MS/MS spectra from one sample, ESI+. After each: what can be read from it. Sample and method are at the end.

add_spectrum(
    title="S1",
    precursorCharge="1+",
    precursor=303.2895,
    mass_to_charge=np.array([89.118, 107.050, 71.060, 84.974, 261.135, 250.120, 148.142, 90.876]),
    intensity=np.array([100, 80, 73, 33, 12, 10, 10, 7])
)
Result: The ion is C18H39O3+. A better scan would help confirm this. Retention 4.4 min.

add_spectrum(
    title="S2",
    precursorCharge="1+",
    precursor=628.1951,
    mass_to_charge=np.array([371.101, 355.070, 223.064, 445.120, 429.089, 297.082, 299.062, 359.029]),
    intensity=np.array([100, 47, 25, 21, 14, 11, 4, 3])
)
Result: Likely siloxane background ion. Retention 4.4 min.

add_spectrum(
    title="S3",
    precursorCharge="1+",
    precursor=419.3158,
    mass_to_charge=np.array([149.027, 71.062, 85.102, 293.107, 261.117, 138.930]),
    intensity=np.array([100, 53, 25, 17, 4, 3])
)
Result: Tentative composition C26H43O4+. A better scan would help confirm this. Much of the strong signal is not assigned to this ion. Retention 4.4 min.

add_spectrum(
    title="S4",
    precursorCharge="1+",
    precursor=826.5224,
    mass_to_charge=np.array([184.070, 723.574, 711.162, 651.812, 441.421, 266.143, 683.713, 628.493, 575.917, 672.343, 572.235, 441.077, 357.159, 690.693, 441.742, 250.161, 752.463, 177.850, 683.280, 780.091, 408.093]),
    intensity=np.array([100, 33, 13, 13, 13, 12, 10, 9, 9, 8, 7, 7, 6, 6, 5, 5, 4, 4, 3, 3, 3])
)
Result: Tentative composition C44H77NO11P+. Retention 4.4 min.

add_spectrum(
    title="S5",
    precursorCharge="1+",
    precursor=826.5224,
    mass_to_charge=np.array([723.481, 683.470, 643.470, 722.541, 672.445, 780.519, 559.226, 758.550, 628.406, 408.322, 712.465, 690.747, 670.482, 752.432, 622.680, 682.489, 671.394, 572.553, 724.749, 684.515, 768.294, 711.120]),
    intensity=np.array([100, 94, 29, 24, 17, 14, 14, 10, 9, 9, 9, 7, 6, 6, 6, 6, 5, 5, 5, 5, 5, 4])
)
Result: Tentative composition C44H77NO11P+. Retention 4.4 min.

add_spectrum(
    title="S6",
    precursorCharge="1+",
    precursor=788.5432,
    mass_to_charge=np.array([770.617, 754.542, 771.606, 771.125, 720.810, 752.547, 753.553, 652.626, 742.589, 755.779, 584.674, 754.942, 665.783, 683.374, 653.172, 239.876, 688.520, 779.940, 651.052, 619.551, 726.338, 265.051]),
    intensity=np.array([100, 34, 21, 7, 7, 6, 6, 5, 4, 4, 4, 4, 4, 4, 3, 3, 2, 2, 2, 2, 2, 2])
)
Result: Tentative composition C42H79NO10P+. Much of the strong signal is not assigned to this ion. Retention 4.4 min.

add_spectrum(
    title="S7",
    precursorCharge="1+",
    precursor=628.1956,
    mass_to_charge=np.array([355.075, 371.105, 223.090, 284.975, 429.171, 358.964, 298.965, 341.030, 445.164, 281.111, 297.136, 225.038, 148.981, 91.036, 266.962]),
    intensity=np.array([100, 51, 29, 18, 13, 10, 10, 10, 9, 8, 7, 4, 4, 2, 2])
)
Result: Likely siloxane background ion. A better scan would help confirm this. Retention 4.5 min.

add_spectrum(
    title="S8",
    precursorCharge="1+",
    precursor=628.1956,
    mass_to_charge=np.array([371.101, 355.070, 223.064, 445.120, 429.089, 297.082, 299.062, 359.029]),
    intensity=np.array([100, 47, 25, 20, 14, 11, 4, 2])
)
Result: Likely siloxane background ion. Retention 4.5 min.

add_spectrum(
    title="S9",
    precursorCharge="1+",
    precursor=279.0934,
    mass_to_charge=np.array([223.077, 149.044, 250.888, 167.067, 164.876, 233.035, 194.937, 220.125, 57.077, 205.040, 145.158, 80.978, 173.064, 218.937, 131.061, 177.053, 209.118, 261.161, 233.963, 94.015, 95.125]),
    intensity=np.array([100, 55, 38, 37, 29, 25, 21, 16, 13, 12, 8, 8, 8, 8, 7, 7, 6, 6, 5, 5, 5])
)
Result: Small ions: 149.044 C5H9O5+. Retention 4.5 min.

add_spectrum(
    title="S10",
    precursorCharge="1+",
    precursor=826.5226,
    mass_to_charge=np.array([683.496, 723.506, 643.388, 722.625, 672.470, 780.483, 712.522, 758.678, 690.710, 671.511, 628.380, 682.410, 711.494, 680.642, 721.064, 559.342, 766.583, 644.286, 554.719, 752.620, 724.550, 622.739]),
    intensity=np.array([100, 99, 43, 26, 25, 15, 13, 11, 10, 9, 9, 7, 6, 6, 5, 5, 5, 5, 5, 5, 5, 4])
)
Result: Tentative composition C44H77NO11P+. A better scan would help confirm this. Retention 4.5 min.

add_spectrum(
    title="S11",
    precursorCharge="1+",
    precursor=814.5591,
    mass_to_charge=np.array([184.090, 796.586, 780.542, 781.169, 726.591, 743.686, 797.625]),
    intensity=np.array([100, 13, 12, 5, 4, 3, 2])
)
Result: Tentative composition C44H81NO10P+. A better scan would help confirm this. Retention 4.5 min.

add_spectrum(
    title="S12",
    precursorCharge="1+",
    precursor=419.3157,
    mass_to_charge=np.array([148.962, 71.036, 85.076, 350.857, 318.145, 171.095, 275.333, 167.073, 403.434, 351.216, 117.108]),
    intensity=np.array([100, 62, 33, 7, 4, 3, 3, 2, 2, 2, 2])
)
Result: Tentative composition C26H43O4+. A better scan would help confirm this. Much of the strong signal is not assigned to this ion. Retention 4.5 min.

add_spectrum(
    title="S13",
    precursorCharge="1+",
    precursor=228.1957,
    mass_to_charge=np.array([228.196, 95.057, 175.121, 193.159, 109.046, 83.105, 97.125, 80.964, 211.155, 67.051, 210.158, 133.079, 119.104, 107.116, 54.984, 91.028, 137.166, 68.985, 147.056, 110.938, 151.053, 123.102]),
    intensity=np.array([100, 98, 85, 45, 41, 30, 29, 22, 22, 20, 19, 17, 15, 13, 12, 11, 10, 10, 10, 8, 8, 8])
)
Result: Tentative composition C13H26NO2+. Much of the strong signal is not assigned to this ion. Retention 4.5 min.

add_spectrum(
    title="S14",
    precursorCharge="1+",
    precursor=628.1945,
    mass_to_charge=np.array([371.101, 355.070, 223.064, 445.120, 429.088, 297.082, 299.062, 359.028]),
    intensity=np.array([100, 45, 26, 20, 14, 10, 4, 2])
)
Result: Likely siloxane background ion. Retention 4.5 min.

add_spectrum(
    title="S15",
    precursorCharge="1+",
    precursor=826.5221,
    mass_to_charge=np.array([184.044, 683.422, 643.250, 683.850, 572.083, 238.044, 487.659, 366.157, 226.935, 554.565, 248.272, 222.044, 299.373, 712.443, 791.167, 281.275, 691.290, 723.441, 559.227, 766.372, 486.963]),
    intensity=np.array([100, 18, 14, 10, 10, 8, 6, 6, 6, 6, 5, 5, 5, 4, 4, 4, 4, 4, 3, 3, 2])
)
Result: C44H77NO11P+; most likely C44H76NO11P as [M+H]+. No structure assigned. A better scan would help confirm this. Retention 4.6 min.
Peak assignments: 554.565 C39H72N+; 184.044 C4H10NO7+

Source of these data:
Organism: Komagataella phaffii
MS platform: Orbitrap ID-X
Preparation in this study: Reverse phase Acquity HSS T3 column (2.1x150 mm, 1.8 um), ACN/water and IPA/ACN with ammonium formate and formic acid, 23 min gradient; Orbitrap ID-X, positive mode, MSn with ion trap MS3.
Study design: Lipidomics of the yeast Komagataella phaffii by reverse-phase LC-MS/MS and MSn on an Orbitrap ID-X. The data set serves lipid annotation using MS3 fragmentation; no experimental groups are compared.
Sample: method: reverse phase, positive mode, MSn (MS3) on Orbitrap ID-X; material: yeast cells
Title: Komagataella phaffii lipids RP IDX
